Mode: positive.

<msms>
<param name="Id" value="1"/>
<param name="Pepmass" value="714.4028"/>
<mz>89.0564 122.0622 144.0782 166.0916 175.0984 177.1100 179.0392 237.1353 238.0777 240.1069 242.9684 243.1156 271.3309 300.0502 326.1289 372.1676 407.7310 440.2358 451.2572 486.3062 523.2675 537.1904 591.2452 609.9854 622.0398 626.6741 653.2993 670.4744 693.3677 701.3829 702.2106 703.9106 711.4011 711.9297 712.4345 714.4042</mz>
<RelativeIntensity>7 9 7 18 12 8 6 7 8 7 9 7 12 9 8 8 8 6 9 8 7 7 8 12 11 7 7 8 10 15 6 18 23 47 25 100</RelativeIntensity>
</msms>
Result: Tentative composition C34H61NNaO13+. This ion alone may not settle the call. Elutes at 3.7 min.

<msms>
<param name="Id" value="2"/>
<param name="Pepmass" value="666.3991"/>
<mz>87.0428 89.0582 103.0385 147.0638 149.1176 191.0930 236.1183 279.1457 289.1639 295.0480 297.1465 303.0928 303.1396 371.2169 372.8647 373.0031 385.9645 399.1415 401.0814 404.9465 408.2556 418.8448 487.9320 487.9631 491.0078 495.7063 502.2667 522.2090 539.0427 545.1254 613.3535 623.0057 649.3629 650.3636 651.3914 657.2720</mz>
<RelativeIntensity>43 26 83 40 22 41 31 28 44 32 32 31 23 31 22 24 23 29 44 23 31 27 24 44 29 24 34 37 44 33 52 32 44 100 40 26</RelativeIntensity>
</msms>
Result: Tentative composition C29H61O16+. The selected precursor is its M+1 isotope peak. Elutes at 3.1 min.

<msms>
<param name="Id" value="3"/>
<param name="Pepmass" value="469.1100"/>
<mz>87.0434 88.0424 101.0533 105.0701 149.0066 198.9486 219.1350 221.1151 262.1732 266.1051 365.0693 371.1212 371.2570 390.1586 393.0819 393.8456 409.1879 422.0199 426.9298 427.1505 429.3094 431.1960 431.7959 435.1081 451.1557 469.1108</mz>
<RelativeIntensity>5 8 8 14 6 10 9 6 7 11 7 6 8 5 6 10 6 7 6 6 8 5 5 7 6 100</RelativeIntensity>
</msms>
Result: Tentative composition C22H22NaO10+. Elutes at 4.2 min.

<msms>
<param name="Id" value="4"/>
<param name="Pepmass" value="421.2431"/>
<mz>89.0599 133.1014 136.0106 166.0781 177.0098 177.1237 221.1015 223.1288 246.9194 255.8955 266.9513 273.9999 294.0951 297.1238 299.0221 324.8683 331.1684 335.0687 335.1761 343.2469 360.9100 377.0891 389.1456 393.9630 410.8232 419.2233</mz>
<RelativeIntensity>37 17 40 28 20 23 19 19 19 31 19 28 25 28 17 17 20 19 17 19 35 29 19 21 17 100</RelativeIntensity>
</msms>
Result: Low-mass fragments fit 133.1014 C10H13+, 89.0599 C4H9O2+. Elutes at 2.9 min.

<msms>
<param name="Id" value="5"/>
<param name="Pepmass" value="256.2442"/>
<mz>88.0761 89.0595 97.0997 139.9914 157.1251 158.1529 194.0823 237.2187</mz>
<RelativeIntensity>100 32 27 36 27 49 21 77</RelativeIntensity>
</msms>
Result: Unknown. Elutes at 7.1 min.

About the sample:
Sample origin: Homo sapiens
Acquired on: maXis
Study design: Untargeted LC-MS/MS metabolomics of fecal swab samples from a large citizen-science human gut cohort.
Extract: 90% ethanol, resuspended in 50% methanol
Clinical group: healthy
Material: feces
Dataset: AmericanGut3K dataset
Accession: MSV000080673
